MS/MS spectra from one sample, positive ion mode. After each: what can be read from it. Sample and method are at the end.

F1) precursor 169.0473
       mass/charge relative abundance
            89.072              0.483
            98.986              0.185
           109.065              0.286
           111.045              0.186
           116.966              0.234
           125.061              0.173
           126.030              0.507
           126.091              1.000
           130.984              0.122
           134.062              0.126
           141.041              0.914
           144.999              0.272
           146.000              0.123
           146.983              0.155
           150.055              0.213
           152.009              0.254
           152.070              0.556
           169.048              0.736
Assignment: Low-mass fragments fit 89.072 C3H9N2O+. No formula scored well. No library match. It comes off at 55 s.

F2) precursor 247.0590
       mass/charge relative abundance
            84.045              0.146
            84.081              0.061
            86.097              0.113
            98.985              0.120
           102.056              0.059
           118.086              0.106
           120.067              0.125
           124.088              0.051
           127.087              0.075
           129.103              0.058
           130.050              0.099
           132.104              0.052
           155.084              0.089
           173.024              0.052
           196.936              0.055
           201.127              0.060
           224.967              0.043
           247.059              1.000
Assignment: Ion formula probably C9H12KN4O2+. Another ion of the same compound would help confirm this. It comes off at 54 s.

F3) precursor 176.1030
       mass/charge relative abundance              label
            84.045              0.043          C4H6NO+
           113.071              0.494         C5H9N2O+
           114.055              0.099         C5H8NO2+
           115.087              0.176        C5H11N2O+
           116.071              0.095        C5H10NO2+
           119.049              0.040
           125.003              0.042
           128.951              0.065
           133.076              0.062
           136.931              0.061
           146.961              0.054
           154.941              0.208
           159.076              0.809       C6H11N2O3+
           160.080              0.076
           172.952              1.000
Assignment: Composition C6H14N3O3+; not identified further. Likely class: Carboxylic acids and derivatives. It comes off at 54 s.

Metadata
Source: Homo sapiens
Instrument: Q Exactive
Study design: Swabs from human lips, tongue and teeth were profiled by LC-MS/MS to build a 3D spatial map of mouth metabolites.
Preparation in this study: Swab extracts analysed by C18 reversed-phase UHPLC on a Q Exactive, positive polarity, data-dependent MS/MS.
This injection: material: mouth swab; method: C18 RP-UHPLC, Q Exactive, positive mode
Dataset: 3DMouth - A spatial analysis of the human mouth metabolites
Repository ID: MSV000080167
